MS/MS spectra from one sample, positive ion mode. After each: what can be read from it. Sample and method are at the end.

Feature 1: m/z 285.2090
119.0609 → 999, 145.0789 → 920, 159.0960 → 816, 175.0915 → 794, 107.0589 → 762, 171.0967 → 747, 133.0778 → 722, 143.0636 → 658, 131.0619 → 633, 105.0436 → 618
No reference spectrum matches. No confident formula. Fragments with one fitting formula: 119.0609 C7H7N2+. Elutes at 392 s.

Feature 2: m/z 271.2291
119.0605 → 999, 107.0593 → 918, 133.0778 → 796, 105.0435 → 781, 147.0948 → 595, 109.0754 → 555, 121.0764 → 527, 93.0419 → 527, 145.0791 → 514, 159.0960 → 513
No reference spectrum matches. No confident formula. Elutes at 411 s.

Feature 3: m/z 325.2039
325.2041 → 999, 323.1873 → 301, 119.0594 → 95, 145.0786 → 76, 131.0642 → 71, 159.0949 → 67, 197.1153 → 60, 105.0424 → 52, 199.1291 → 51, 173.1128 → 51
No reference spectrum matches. No confident formula. Elutes at 385 s.

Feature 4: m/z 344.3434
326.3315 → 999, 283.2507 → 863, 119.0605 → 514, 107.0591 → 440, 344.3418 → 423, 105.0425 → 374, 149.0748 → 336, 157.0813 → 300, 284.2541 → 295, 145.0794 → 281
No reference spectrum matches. No confident formula. Neutral losses: H2O to 326.3315. Fragments with one fitting formula: 119.0605 C7H7N2+. Elutes at 373 s.

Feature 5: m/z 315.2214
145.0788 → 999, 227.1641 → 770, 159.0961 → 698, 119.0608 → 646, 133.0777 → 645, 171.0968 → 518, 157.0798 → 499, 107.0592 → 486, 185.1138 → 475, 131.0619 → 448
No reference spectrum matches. No confident formula. Elutes at 376 s.

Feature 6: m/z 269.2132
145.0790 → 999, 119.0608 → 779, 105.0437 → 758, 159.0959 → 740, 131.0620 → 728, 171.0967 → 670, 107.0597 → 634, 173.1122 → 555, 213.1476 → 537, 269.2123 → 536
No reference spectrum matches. No confident formula. Elutes at 394 s.

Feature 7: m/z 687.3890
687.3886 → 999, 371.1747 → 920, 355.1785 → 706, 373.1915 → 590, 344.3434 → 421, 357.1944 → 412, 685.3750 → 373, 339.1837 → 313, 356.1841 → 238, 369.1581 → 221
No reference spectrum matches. Candidate ion formulas, none certain: C34H59N2O10S+ 0.15. Elutes at 406 s.

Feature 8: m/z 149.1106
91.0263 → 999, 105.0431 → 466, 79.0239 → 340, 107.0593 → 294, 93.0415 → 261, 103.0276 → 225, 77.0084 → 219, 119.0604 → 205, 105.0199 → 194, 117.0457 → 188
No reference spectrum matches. No confident formula. Elutes at 414 s.

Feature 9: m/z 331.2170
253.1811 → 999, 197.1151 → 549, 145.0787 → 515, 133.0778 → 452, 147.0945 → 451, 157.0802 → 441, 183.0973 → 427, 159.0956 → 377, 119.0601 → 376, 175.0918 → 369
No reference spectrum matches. No confident formula. Fragments with one fitting formula: 119.0601 C7H7N2+. Elutes at 409 s.

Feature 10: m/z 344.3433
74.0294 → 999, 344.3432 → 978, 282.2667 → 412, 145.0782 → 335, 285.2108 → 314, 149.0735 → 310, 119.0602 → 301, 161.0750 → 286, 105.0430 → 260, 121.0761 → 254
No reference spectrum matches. No confident formula. Fragments with one fitting formula: 119.0602 C7H7N2+. Elutes at 407 s.

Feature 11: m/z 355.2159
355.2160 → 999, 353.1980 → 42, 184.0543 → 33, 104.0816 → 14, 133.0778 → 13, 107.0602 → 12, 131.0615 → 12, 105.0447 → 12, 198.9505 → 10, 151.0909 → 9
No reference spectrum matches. No confident formula. Fragments with one fitting formula: 107.0602 C6H7N2+, 105.0447 C6H5N2+, 104.0816 C3H10N3O+. Elutes at 379 s.

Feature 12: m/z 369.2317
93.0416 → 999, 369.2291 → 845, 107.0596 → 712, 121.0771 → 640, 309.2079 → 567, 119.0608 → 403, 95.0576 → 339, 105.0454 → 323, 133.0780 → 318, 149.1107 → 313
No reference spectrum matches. No confident formula. Fragments with one fitting formula: 119.0608 C7H7N2+. Elutes at 410 s.

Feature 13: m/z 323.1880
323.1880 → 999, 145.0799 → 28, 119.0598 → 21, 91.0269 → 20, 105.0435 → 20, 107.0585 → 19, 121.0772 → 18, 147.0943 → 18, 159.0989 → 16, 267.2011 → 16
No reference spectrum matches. No confident formula. Fragments with one fitting formula: 119.0598 C7H7N2+. Elutes at 386 s.

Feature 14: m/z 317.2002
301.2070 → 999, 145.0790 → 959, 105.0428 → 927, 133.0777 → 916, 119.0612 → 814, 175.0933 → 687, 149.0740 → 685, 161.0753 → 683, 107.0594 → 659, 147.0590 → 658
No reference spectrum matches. No confident formula. Elutes at 405 s.

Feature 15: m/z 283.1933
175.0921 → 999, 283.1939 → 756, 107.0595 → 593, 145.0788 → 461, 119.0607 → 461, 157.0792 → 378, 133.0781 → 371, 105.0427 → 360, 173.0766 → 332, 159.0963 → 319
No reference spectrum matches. No confident formula. Fragments with one fitting formula: 119.0607 C7H7N2+. Elutes at 402 s.

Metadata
Source: Sarcophyton glaucum
Instrument: maXis
Study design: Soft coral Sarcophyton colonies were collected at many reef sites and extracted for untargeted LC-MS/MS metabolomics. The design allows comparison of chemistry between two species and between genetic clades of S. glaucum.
Sample metadata: latitude and longitude as deposited: 7.70 N, 134.56 E; extract: dichloromethane-methanol (1:1); genotype: clade D; method: C18 reverse phase, ESI positive, maXis; material: soft coral tissue, dried
Data set: Sarcophyton coral samples from Palau
Keywords: coral
Accession: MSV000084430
